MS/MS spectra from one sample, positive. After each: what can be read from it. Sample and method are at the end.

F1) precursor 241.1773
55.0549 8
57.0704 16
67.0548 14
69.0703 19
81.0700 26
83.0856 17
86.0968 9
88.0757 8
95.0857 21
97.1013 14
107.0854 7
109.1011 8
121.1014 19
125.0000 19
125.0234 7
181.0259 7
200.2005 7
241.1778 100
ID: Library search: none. No formula scored well. Fragments with one fitting formula: 57.0704 C4H9+. RT = 349 s

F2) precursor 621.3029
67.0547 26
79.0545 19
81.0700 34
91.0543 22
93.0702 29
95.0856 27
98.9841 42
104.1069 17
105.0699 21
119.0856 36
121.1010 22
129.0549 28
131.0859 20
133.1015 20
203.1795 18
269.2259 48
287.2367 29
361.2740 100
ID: Tentatively the lipid LPI 20:4 (C29H49O12P, [M+H]+). RT = 349 s.
Assigned peaks: m/z 67.0547 C5H7+ | m/z 79.0545 C6H7+ | m/z 81.0700 C6H9+ | m/z 91.0543 C7H7+ | m/z 93.0702 C7H9+ | m/z 95.0856 C7H11+ | m/z 98.9841 H4O4P+ | m/z 105.0699 C8H9+ | m/z 119.0856 C9H11+ | m/z 121.1010 C9H13+ | m/z 129.0549 C6H9O3+ | m/z 131.0859 C10H11+ | m/z 133.1015 C10H13+ | m/z 203.1795 C15H23+ | m/z 269.2259 C20H29+ | m/z 287.2367 C20H31O+ | m/z 361.2740 C23H37O3+

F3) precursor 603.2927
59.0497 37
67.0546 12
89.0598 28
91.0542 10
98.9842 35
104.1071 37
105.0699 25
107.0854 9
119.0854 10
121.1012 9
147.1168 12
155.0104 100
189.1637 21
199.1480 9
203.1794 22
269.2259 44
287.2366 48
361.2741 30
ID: Best ion formula, uncertain: C29H48O11P+. RT = 350 s.
Assigned peaks: m/z 59.0497 C3H7O+ | m/z 67.0546 C5H7+ | m/z 89.0598 C4H9O2+ | m/z 91.0542 C7H7+ | m/z 98.9842 H4O4P+ | m/z 105.0699 C8H9+ | m/z 107.0854 C8H11+ | m/z 119.0854 C9H11+ | m/z 121.1012 C9H13+ | m/z 147.1168 C11H15+ | m/z 155.0104 C3H8O5P+ | m/z 189.1637 C14H21+ | m/z 199.1480 C15H19+ | m/z 203.1794 C15H23+ | m/z 269.2259 C20H29+ | m/z 287.2366 C20H31O+ | m/z 361.2741 C23H37O3+

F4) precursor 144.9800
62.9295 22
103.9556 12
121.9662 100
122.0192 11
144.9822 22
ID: Likely inorganic or metal-containing ion. A better scan would help confirm this. RT = 350 s

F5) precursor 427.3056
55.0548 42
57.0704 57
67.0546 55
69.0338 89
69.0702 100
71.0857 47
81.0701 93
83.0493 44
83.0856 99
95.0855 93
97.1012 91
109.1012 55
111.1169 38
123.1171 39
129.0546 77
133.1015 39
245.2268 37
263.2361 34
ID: Best ion formula, uncertain: C24H43O6+. RT = 351 s.
Assigned peaks: m/z 55.0548 C4H7+ | m/z 57.0704 C4H9+ | m/z 67.0546 C5H7+ | m/z 69.0338 C4H5O+ | m/z 69.0702 C5H9+ | m/z 71.0857 C5H11+ | m/z 81.0701 C6H9+ | m/z 83.0493 C5H7O+ | m/z 83.0856 C6H11+ | m/z 95.0855 C7H11+ | m/z 97.1012 C7H13+ | m/z 109.1012 C8H13+ | m/z 111.1169 C8H15+ | m/z 123.1171 C9H15+ | m/z 129.0546 C6H9O3+ | m/z 133.1015 C10H13+ | m/z 245.2268 C18H29+ (loss of C6H14O6) | m/z 263.2361 C18H31O+ (loss of C6H12O5)

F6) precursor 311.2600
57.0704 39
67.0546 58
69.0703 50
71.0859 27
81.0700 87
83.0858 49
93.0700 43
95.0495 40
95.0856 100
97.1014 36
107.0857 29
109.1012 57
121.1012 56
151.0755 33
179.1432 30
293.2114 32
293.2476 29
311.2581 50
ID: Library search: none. No formula scored well. Fragments with one fitting formula: 121.1012 C9H13+, 109.1012 C8H13+, 107.0857 C8H11+, 97.1014 C7H13+, 95.0856 C7H11+, 95.0495 C6H7O+, 93.0700 C7H9+, 83.0858 C6H11+, 81.0700 C6H9+, 71.0859 C5H11+, 69.0703 C5H9+, 67.0546 C5H7+, 57.0704 C4H9+. RT = 351 s

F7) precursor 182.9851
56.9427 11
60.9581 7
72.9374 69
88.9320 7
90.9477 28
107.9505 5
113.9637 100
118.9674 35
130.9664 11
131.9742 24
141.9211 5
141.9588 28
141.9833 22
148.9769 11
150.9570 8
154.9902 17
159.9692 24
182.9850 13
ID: Likely inorganic or metal-containing ion. RT = 353 s

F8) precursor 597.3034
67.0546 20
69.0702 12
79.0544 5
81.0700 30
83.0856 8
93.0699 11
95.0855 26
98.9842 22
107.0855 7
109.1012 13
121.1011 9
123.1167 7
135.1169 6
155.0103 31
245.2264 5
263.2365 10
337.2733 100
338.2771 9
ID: Tentatively the lipid LPI 18:2 (C27H49O12P, [M+H]+). RT = 353 s.
Assigned peaks: m/z 67.0546 C5H7+ | m/z 69.0702 C5H9+ | m/z 79.0544 C6H7+ | m/z 81.0700 C6H9+ | m/z 83.0856 C6H11+ | m/z 93.0699 C7H9+ | m/z 95.0855 C7H11+ | m/z 98.9842 H4O4P+ | m/z 107.0855 C8H11+ | m/z 109.1012 C8H13+ | m/z 121.1011 C9H13+ | m/z 123.1167 C9H15+ | m/z 135.1169 C10H15+ | m/z 155.0103 C3H8O5P+ | m/z 245.2264 C18H29+ | m/z 263.2365 C18H31O+ | m/z 337.2733 C21H37O3+

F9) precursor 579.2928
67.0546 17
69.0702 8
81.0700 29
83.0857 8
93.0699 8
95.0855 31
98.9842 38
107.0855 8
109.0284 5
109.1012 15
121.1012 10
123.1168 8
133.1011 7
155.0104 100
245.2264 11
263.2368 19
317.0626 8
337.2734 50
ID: Best ion formula, uncertain: C27H48O11P+. Class: Glycerophospholipids. RT = 353 s.
Assigned peaks: m/z 67.0546 C5H7+ | m/z 69.0702 C5H9+ | m/z 81.0700 C6H9+ | m/z 83.0857 C6H11+ | m/z 93.0699 C7H9+ | m/z 95.0855 C7H11+ | m/z 98.9842 H4O4P+ | m/z 107.0855 C8H11+ | m/z 109.0284 C6H5O2+ | m/z 109.1012 C8H13+ | m/z 121.1012 C9H13+ | m/z 123.1168 C9H15+ | m/z 133.1011 C10H13+ | m/z 155.0104 C3H8O5P+ | m/z 245.2264 C18H29+ | m/z 263.2368 C18H31O+ | m/z 317.0626 C9H18O10P+ | m/z 337.2734 C21H37O3+

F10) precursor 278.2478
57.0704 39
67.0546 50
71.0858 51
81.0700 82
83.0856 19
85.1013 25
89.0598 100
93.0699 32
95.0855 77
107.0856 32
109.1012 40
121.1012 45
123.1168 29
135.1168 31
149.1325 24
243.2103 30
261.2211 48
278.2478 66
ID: Composition C18H32NO+; not identified further. RT = 353 s.
Assigned peaks: m/z 57.0704 C4H9+ | m/z 67.0546 C5H7+ | m/z 71.0858 C5H11+ | m/z 81.0700 C6H9+ (loss of C12H23NO) | m/z 83.0856 C6H11+ (loss of C12H21NO) | m/z 85.1013 C6H13+ (loss of C12H19NO) | m/z 93.0699 C7H9+ (loss of C11H23NO) | m/z 95.0855 C7H11+ (loss of C11H21NO) | m/z 107.0856 C8H11+ (loss of C10H21NO) | m/z 109.1012 C8H13+ (loss of C10H19NO) | m/z 121.1012 C9H13+ (loss of C9H19NO) | m/z 123.1168 C9H15+ (loss of C9H17NO) | m/z 135.1168 C10H15+ (loss of C8H17NO) | m/z 149.1325 C11H17+ (loss of C7H15NO) | m/z 243.2103 C18H27+ (loss of H2O + NH3) | m/z 261.2211 C18H29O+ (loss of NH3) | m/z 278.2478 C18H32NO+ precursor

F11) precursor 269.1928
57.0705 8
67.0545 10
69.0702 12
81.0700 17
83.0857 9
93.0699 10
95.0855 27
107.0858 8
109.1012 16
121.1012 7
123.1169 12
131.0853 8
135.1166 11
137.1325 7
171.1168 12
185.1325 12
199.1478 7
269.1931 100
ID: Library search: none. Candidate ion formulas, none certain: C16H29OS+ (81% of fragment height). Fragments with one fitting formula: 137.1325 C10H17+, 135.1166 C10H15+, 123.1169 C9H15+, 121.1012 C9H13+, 109.1012 C8H13+, 107.0858 C8H11+, 95.0855 C7H11+, 93.0699 C7H9+, 83.0857 C6H11+, 81.0700 C6H9+, 69.0702 C5H9+, 67.0545 C5H7+, 57.0705 C4H9+. RT = 354 s

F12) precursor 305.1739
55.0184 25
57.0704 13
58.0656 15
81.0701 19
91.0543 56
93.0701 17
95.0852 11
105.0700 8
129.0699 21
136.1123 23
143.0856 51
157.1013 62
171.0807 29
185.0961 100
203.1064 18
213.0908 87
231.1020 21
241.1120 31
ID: Best ion formula, uncertain: C18H25O4+. RT = 355 s.
Assigned peaks: m/z 55.0184 C3H3O+ | m/z 57.0704 C4H9+ | m/z 81.0701 C6H9+ | m/z 91.0543 C7H7+ | m/z 93.0701 C7H9+ | m/z 95.0852 C7H11+ | m/z 105.0700 C8H9+ | m/z 129.0699 C10H9+ (loss of C8H16O4) | m/z 143.0856 C11H11+ (loss of C7H14O4) | m/z 157.1013 C12H13+ (loss of C6H12O4) | m/z 171.0807 C12H11O+ (loss of C6H14O3) | m/z 185.0961 C13H13O+ (loss of C5H12O3) | m/z 203.1064 C13H15O2+ (loss of C5H10O2) | m/z 231.1020 C14H15O3+ (loss of C4H10O)

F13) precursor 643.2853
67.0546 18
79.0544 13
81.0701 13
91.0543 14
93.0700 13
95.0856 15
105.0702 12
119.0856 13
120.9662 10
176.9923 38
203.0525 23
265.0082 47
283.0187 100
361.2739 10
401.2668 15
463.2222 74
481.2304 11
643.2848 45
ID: Tentatively the lipid LPI 20:4 (C29H49O12P, [M+Na]+). RT = 355 s.
Assigned peaks: m/z 67.0546 C5H7+ | m/z 79.0544 C6H7+ | m/z 81.0701 C6H9+ | m/z 91.0543 C7H7+ | m/z 93.0700 C7H9+ | m/z 95.0856 C7H11+ | m/z 105.0702 C8H9+ | m/z 119.0856 C9H11+ | m/z 176.9923 C3H7NaO5P+ | m/z 203.0525 C6H12NaO6+ | m/z 265.0082 C6H11NaO8P+ | m/z 283.0187 C6H13NaO9P+ | m/z 361.2739 C23H37O3+ | m/z 463.2222 C23H37NaO6P+ (loss of C6H12O6) | m/z 643.2848 C29H49NaO12P+ precursor

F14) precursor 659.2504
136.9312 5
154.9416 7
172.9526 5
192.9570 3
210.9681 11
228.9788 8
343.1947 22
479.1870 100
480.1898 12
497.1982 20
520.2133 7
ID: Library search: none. No formula scored well. Mass differences fit C6H10O5 to 497.1982, C6H12O6 to 479.1870. RT = 355 s

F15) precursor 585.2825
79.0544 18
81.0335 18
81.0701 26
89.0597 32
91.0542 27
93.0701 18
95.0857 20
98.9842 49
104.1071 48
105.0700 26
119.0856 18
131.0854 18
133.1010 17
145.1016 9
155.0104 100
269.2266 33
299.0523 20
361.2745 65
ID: Tentatively the lipid LPI 20:4 (C29H49O12P, [M+H-2H2O]+). RT = 356 s.
Assigned peaks: m/z 79.0544 C6H7+ | m/z 81.0335 C5H5O+ | m/z 81.0701 C6H9+ | m/z 89.0597 C4H9O2+ | m/z 91.0542 C7H7+ | m/z 93.0701 C7H9+ | m/z 95.0857 C7H11+ | m/z 98.9842 H4O4P+ | m/z 105.0700 C8H9+ | m/z 119.0856 C9H11+ | m/z 131.0854 C10H11+ | m/z 133.1010 C10H13+ | m/z 145.1016 C11H13+ | m/z 155.0104 C3H8O5P+ | m/z 269.2266 C20H29+ | m/z 299.0523 C9H16O9P+ | m/z 361.2745 C23H37O3+

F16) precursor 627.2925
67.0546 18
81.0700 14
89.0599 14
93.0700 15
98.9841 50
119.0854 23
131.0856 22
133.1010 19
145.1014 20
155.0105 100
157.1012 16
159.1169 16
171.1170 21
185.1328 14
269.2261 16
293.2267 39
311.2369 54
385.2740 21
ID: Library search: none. No formula scored well. Fragments with one fitting formula: 171.1170 C13H15+, 159.1169 C12H15+, 157.1012 C12H13+, 145.1014 C11H13+, 133.1010 C10H13+, 131.0856 C10H11+, 119.0854 C9H11+, 93.0700 C7H9+, 89.0599 C4H9O2+, 81.0700 C6H9+, 67.0546 C5H7+. RT = 356 s

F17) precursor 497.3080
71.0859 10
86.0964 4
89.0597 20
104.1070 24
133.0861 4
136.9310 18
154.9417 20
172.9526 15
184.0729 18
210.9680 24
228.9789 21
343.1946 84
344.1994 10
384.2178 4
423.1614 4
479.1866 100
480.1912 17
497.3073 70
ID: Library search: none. No formula scored well. Fragments with one fitting formula: 104.1070 C5H14NO+, 89.0597 C4H9O2+, 71.0859 C5H11+. Possible markers: 104.1070 (choline), 89.0597 (polyethylene glycol unit). RT = 356 s

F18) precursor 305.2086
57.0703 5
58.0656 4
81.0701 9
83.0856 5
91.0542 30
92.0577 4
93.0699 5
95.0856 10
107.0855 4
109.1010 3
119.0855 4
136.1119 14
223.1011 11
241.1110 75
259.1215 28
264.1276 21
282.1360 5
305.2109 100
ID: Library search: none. No formula scored well. Fragments with one fitting formula: 107.0855 C8H11+, 95.0856 C7H11+, 93.0699 C7H9+, 91.0542 C7H7+, 83.0856 C6H11+, 81.0701 C6H9+, 58.0656 C3H8N+, 57.0703 C4H9+. Possible markers: 91.0542 (benzyl or tropylium). RT = 356 s

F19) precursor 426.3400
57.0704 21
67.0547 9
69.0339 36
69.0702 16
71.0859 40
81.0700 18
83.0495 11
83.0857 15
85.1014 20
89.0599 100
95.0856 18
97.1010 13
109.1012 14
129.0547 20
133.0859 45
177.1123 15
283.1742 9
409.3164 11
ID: Tentatively CCCCCCCCCOCCOCCOCCOCCOCCOCCO or a related isomer (C21H44O7, [M+NH4]+). Class: Organooxygen compounds. RT = 357 s.
Ranked candidates for C21H44O7 [M+NH4]+: 41% CCCCCCCCCOCCOCCOCCOCCOCCOCCO | 3% CCC(C)CCCCCOCCOCCOCCOCCOCCOCCO (in silico) | 56% other
Assigned peaks: m/z 57.0704 C4H9+ | m/z 67.0547 C5H7+ | m/z 69.0339 C4H5O+ | m/z 69.0702 C5H9+ | m/z 71.0859 C5H11+ | m/z 81.0700 C6H9+ | m/z 83.0495 C5H7O+ | m/z 83.0857 C6H11+ | m/z 85.1014 C6H13+ | m/z 89.0599 C4H9O2+ | m/z 95.0856 C7H11+ | m/z 97.1010 C7H13+ | m/z 109.1012 C8H13+ | m/z 129.0547 C6H9O3+ | m/z 133.0859 C6H13O3+ | m/z 177.1123 C8H17O4+ | m/z 283.1742 C12H27O7+ (loss of C9H21N) | m/z 409.3164 C21H45O7+ (loss of NH3)

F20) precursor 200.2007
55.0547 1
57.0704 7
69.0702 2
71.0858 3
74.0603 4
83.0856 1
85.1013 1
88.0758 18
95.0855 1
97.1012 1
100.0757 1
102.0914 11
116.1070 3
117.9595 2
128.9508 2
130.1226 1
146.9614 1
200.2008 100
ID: Likely Dodecanamide, CCCCCCCCCCCC(N)=O or a close isomer (C12H25NO, [M+H]+). Class: Fatty Acyls. RT = 358 s.
Ranked candidates for C12H25NO [M+H]+: 76% Dodecanamide, CCCCCCCCCCCC(N)=O | 24% other
Assigned peaks: m/z 55.0547 C4H7+ (loss of C8H19NO) | m/z 57.0704 C4H9+ (loss of C8H17NO) | m/z 69.0702 C5H9+ (loss of C7H17NO) | m/z 71.0858 C5H11+ (loss of C7H15NO) | m/z 74.0603 C3H8NO+ (loss of C9H18) | m/z 83.0856 C6H11+ (loss of C6H15NO) | m/z 85.1013 C6H13+ (loss of C6H13NO) | m/z 88.0758 C4H10NO+ (loss of C8H16) | m/z 95.0855 C7H11+ (loss of C5H15NO) | m/z 97.1012 C7H13+ (loss of C5H13NO) | m/z 100.0757 C5H10NO+ (loss of C7H16) | m/z 102.0914 C5H12NO+ (loss of C7H14) | m/z 116.1070 C6H14NO+ (loss of C6H12) | m/z 130.1226 C7H16NO+ (loss of C5H10) | m/z 200.2008 C12H26NO+ precursor

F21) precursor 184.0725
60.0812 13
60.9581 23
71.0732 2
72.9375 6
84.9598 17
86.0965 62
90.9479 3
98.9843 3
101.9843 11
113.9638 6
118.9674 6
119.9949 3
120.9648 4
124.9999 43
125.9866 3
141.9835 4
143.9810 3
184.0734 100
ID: [M]+ of C5H15NO4P, probably Phosphocholine, C[N+](C)(C)CCOP(=O)([O-])O. RT = 358 s.
Ranked candidates for C5H14NO4P [M]+: 84% Phosphocholine, C[N+](C)(C)CCOP(=O)([O-])O | 16% other
Assigned peaks: m/z 60.0812 C3H10N+ protonated trimethylamine | m/z 86.0965 C5H12N+ (loss of H3PO4) | m/z 98.9843 H4O4P+ (loss of C5H11N) | m/z 124.9999 C2H6O4P+ (loss of C3H9N) | m/z 184.0734 C5H15NO4P+ precursor

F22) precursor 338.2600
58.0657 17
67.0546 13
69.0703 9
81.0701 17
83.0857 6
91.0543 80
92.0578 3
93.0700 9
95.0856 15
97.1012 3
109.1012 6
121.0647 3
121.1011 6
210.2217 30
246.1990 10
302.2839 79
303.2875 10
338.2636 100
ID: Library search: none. No formula scored well. Mass differences fit HCl to 302.2839. Fragments with one fitting formula: 121.1011 C9H13+, 109.1012 C8H13+, 95.0856 C7H11+, 93.0700 C7H9+, 91.0543 C7H7+, 83.0857 C6H11+, 81.0701 C6H9+, 69.0703 C5H9+, 67.0546 C5H7+, 58.0657 C3H8N+. Possible markers: 91.0543 (benzyl or tropylium). RT = 359 s

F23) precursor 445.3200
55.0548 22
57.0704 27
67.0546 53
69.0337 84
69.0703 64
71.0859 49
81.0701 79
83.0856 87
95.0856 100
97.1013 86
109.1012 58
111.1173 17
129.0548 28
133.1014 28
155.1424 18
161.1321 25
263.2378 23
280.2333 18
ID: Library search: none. Candidate ion formulas, none certain: C30H41N2O+ (89% of fragment height). Fragments with one fitting formula: 161.1321 C12H17+, 133.1014 C10H13+, 129.0548 C6H9O3+, 111.1173 C8H15+, 109.1012 C8H13+, 97.1013 C7H13+, 95.0856 C7H11+, 83.0856 C6H11+, 81.0701 C6H9+, 71.0859 C5H11+, 69.0703 C5H9+, 69.0337 C4H5O+, 67.0546 C5H7+, 57.0704 C4H9+, 55.0548 C4H7+. RT = 359 s

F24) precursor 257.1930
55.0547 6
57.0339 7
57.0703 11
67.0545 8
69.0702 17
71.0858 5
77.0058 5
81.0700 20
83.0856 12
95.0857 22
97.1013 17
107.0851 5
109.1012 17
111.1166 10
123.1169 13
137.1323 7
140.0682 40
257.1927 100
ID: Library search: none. No formula scored well. Fragments with one fitting formula: 137.1323 C10H17+, 123.1169 C9H15+, 111.1166 C8H15+, 109.1012 C8H13+, 97.1013 C7H13+, 95.0857 C7H11+, 83.0856 C6H11+, 81.0700 C6H9+, 71.0858 C5H11+, 69.0702 C5H9+, 67.0545 C5H7+, 57.0703 C4H9+, 57.0339 C3H5O+, 55.0547 C4H7+. RT = 359 s

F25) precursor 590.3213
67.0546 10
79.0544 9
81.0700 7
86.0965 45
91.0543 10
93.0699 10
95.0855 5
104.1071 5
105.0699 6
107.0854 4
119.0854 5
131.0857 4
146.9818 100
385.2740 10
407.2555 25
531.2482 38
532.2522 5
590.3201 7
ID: Tentatively the lipid LPC 22:6 (C30H50NO7P, [M+Na]+). RT = 360 s.
Assigned peaks: m/z 67.0546 C5H7+ | m/z 79.0544 C6H7+ | m/z 81.0700 C6H9+ | m/z 86.0965 C5H12N+ | m/z 91.0543 C7H7+ | m/z 93.0699 C7H9+ | m/z 95.0855 C7H11+ | m/z 104.1071 C5H14NO+ | m/z 105.0699 C8H9+ | m/z 107.0854 C8H11+ | m/z 119.0854 C9H11+ | m/z 131.0857 C10H11+ | m/z 146.9818 C2H5NaO4P+ | m/z 385.2740 C25H37O3+ | m/z 531.2482 C27H41NaO7P+ (loss of C3H9N) | m/z 590.3201 C30H50NNaO7P+ precursor

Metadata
Species: Mus musculus
MS platform: Q Exactive
Sample metadata: extract: methanol-water (4:1); treatment: sleep deprivation; material: serum; method: C18 reverse phase, positive mode, Q Exactive; strain: C57BL/6N
Project: ONR Primary - plasma
